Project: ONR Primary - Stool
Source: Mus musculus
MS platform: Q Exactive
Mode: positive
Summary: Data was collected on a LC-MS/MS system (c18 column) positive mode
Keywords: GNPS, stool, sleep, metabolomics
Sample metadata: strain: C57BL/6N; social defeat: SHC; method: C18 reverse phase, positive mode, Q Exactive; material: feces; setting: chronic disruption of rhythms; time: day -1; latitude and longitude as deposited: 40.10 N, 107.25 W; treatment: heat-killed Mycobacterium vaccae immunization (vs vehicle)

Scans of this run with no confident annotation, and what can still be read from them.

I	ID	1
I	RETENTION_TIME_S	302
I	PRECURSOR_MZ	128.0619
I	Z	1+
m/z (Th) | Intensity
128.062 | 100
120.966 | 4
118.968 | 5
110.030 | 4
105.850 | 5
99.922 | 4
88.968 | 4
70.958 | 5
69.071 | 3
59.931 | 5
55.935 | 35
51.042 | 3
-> Likely inorganic or metal-containing ion. Confidence 0.80.

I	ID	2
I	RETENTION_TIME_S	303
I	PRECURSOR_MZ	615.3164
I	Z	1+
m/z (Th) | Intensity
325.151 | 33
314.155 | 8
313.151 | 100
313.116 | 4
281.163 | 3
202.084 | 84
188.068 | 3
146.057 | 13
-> [M+Na]+ of C33H44N4O6, probably Urobilinogen, CCC1=C(C)C(Cc2[nH]c(Cc3[nH]c(CC4NC(=O)C(C)=C4CC)c(C)c3CCC(=O)O)c(CCC(=O)O)c2C)NC1=O. Confidence 0.74.
Peak assignments: 202.084 C10H13NNaO2+; 146.057 C7H9NNaO+
Chance of each structure for C33H44N4O6 [M+Na]+: Urobilinogen, CCC1=C(C)C(Cc2[nH]c(Cc3[nH]c(CC4NC(=O)C(C)=C4CC)c(C)c3CCC(=O)O)c(CCC(=O)O)c2C)NC1=O (74%); CCC1=C(C)C(Cc2[nH]c(Cc3[nH]c(CC4NC(=O)C(CC)=C4C)c(C)c3CCC(=O)O)c(CCC(=O)O)c2C)NC1=O (8%); other (18%)

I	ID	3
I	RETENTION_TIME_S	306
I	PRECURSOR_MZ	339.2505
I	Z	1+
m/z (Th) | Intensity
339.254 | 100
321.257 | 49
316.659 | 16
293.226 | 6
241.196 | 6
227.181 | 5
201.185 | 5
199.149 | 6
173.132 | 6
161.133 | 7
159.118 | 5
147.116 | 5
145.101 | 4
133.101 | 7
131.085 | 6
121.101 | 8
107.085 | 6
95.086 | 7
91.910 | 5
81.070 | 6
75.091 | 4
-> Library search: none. No confident formula. Fragments with one fitting formula: 133.101 C10H13+, 121.101 C9H13+, 107.085 C8H11+, 95.086 C7H11+, 81.070 C6H9+.

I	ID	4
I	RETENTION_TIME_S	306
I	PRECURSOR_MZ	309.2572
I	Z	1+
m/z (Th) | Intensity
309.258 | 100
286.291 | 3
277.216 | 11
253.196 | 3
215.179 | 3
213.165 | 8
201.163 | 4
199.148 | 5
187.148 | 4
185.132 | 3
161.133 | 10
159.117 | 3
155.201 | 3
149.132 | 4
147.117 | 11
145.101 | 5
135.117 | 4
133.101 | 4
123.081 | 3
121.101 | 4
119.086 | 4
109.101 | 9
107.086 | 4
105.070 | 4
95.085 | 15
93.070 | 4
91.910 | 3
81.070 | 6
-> Ion formula probably C23H33+. A better scan would help confirm this. Confidence 0.75.
Peak assignments: 309.258 C23H33+ precursor; 253.196 C19H25+; 215.179 C16H23+; 213.165 C16H21+; 201.163 C15H21+; 199.148 C15H19+; 187.148 C14H19+; 185.132 C14H17+; 161.133 C12H17+; 159.117 C12H15+; 149.132 C11H17+; 147.117 C11H15+; 145.101 C11H13+; 135.117 C10H15+; 133.101 C10H13+; 121.101 C9H13+; 119.086 C9H11+; 109.101 C8H13+; 107.086 C8H11+; 105.070 C8H9+; 95.085 C7H11+; 93.070 C7H9+; 81.070 C6H9+

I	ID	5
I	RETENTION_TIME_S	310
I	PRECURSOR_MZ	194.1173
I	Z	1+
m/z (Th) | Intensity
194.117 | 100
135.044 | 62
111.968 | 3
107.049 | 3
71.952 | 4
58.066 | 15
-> Tentatively (4-carboxyphenyl)methyl-trimethylazanium, C[N+](C)(C)Cc1ccc(C(=O)O)cc1 (C11H16NO2, [M]+). Confidence 0.58.
Peak assignments: 194.117 C11H16NO2+ precursor; 135.044 C8H7O2+; 107.049 C7H7O+; 58.066 C3H8N+
Chance of each structure for C11H16NO2 [M]+: (4-carboxyphenyl)methyl-trimethylazanium, C[N+](C)(C)Cc1ccc(C(=O)O)cc1 (58%); (3-carboxyphenyl)methyl-trimethylazanium, C[N+](C)(C)Cc1cccc(C(=O)O)c1 (6%); other (36%)

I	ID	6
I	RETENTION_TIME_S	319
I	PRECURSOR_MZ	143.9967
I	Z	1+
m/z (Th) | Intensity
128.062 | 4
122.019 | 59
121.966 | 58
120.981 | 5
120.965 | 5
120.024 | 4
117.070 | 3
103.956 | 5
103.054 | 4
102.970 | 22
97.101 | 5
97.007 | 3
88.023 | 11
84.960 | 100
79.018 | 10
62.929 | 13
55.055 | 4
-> Likely inorganic or metal-containing ion. A better scan would help confirm this. Confidence 0.78.

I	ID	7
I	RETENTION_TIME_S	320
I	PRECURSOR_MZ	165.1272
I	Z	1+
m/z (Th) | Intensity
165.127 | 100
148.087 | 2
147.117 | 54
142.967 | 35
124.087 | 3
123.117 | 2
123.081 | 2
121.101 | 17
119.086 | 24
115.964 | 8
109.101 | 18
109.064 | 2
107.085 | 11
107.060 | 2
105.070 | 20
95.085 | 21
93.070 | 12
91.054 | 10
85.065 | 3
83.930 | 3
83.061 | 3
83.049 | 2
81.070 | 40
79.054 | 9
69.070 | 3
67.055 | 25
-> Ion C11H17O+, likely [M+H]+ of C11H16O; structure open. Confidence 0.79.
Peak assignments: 165.127 C11H17O+ precursor; 147.117 C11H15+; 123.117 C9H15+; 123.081 C8H11O+; 121.101 C9H13+; 119.086 C9H11+; 109.101 C8H13+; 107.085 C8H11+; 105.070 C8H9+; 95.085 C7H11+; 93.070 C7H9+; 91.054 C7H7+; 85.065 C5H9O+; 81.070 C6H9+; 79.054 C6H7+; 69.070 C5H9+; 67.055 C5H7+
Chance of each structure for C11H16O [M+H]+: bicyclo[5.3.1]undec-7-en-2-one, O=C1CCCCC2=CCCC1C2 (10%); other (90%)

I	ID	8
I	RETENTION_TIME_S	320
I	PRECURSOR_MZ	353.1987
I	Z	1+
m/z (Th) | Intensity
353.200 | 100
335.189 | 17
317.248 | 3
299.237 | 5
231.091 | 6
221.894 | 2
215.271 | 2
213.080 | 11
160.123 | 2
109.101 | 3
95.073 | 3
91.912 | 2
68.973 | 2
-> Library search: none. No confident formula. Neutral losses: H2O to 335.189. Fragments with one fitting formula: 109.101 C8H13+.

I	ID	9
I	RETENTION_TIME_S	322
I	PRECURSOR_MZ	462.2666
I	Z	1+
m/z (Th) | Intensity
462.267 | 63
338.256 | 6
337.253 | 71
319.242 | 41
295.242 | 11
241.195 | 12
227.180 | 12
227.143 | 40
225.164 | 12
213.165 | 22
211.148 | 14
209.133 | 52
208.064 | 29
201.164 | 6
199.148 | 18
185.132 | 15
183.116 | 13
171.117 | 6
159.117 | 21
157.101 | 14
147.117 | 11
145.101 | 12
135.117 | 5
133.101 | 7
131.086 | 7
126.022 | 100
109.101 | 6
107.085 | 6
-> Ion formula probably C26H40NO4S+. Confidence 0.64.
Peak assignments: 462.267 C26H40NO4S+ precursor; 337.253 C24H33O+; 319.242 C24H31+; 295.242 C22H31+; 241.195 C18H25+; 227.180 C17H23+; 227.143 C16H19O+; 225.164 C17H21+; 213.165 C16H21+; 211.148 C16H19+; 209.133 C16H17+; 208.064 C7H14NO4S+; 201.164 C15H21+; 199.148 C15H19+; 185.132 C14H17+; 183.116 C14H15+; 171.117 C13H15+; 159.117 C12H15+; 157.101 C12H13+; 147.117 C11H15+; 145.101 C11H13+; 135.117 C10H15+; 133.101 C10H13+; 131.086 C10H11+; 126.022 C2H8NO3S+; 109.101 C8H13+; 107.085 C8H11+

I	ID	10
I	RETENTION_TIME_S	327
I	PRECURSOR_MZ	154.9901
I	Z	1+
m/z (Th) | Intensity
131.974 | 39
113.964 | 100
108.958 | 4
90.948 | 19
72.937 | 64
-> Likely inorganic or metal-containing ion. Confidence 0.80.

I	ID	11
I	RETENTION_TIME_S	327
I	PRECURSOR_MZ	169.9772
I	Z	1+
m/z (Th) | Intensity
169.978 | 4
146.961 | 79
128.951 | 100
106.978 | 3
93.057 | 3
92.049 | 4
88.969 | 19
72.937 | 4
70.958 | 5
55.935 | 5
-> Likely inorganic or metal-containing ion. Confidence 0.80.

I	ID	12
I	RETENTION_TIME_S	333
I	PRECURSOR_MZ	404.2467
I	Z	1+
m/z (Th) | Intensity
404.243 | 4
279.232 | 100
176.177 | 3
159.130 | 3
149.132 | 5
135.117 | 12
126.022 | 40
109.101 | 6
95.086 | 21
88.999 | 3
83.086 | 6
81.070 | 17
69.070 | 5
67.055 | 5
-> A weak lead: FA 18:2;O amide of taurine, C20H37NO5S, [M+H]+. Confidence 0.65.
Peak assignments: 404.243 C20H38NO5S+ precursor; 279.232 C18H31O2+; 149.132 C11H17+; 135.117 C10H15+; 126.022 C2H8NO3S+; 109.101 C8H13+; 95.086 C7H11+; 83.086 C6H11+; 81.070 C6H9+; 69.070 C5H9+; 67.055 C5H7+

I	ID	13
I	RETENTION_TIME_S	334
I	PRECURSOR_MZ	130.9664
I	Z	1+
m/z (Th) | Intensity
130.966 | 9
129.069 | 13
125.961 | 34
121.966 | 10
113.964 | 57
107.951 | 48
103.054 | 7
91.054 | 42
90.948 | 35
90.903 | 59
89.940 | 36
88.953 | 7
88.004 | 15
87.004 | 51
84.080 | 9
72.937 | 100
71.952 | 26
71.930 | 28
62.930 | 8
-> Likely inorganic or metal-containing ion. Confidence 0.80.

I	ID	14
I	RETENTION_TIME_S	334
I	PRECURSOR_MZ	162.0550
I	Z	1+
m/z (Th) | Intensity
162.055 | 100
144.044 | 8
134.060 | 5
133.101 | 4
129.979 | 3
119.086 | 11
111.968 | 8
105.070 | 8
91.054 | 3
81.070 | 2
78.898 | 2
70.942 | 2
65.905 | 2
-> Ion C9H8NO2+, likely [M+H]+ of C9H7NO2; structure open.

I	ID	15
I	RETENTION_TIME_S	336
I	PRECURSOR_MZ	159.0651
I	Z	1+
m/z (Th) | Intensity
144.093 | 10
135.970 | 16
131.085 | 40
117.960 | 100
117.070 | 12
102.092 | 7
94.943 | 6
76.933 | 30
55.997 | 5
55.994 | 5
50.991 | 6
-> Likely inorganic or metal-containing ion. A better scan would help confirm this. Confidence 0.78.
